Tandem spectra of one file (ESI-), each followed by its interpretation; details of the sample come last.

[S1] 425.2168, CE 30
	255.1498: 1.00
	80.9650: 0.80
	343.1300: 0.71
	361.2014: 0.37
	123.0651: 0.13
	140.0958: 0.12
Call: Best ion formula, uncertain: C22H33O8-. This ion alone may not settle the call. Some main peaks are unassigned, so the spectrum may be mixed. Elutes at 3.5 min.

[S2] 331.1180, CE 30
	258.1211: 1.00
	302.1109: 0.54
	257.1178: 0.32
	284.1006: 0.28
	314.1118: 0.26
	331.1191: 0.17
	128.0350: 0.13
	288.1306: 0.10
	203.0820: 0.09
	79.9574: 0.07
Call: The ion is C18H19O6-. This scan alone may not settle the call. Some main peaks are unassigned, so the spectrum may be mixed. Elutes at 3.5 min.

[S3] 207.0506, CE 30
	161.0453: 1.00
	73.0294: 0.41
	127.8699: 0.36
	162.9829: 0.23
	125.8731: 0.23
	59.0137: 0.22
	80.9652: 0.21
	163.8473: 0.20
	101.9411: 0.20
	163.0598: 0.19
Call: The ion is C7H11O7-. Some main peaks are unassigned, so the spectrum may be mixed. Elutes at 3.6 min.

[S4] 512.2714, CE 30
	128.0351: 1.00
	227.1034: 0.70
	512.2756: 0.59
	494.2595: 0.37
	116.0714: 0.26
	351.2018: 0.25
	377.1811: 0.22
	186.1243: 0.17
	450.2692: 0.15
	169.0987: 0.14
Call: No formula scored well. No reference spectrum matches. Elutes at 3.5 min.

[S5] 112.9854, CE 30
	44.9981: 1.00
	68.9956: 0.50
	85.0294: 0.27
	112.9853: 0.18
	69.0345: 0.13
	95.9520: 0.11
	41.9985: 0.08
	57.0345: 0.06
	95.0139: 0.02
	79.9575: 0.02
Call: C2F3O2-; most likely C2HF3O2 as [M-H]-. No structure assigned. The spectrum may be mixed. Elutes at 3.5 min.

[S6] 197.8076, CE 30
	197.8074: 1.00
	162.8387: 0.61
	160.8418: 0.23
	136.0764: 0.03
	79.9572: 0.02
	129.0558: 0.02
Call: Likely inorganic or metal-containing ion. This scan alone may not settle the call. (p = 0.78). Elutes at 3.5 min.

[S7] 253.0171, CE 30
	80.9651: 1.00 [HO3S-]
	165.0914: 0.19
	217.8487: 0.04
	79.9574: 0.04
	191.1080: 0.03
	173.9693: 0.03
Call: [M-H]- of C11H10O5S; best candidate, uncertain: menadione sulfonic acid, CC1(S(=O)(=O)O)CC(=O)c2ccccc2C1=O. (p = 0.69). Elutes at 3.5 min.
Structure candidates for C11H10O5S [M-H]-, most likely first: menadione sulfonic acid, CC1(S(=O)(=O)O)CC(=O)c2ccccc2C1=O (69%); none of these (31%)

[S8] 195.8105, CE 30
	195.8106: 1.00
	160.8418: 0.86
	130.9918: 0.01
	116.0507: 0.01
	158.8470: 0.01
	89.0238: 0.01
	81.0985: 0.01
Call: Likely inorganic or metal-containing ion. (p = 0.80). Elutes at 3.5 min.

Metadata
Sample origin: Mus musculus
MS platform: Thermo Orbitrap Exploris 120
Material: ileal contents
Time: 8 weeks
Treatment: sodium fluoride (gavage)
Dose: 12 mg/kg
Extract: 80% methanol-water
Strain: C57BL/6J
Data set: High fluoride exposure disrupts the intestinal microbiota and induces intestinal barrier damage
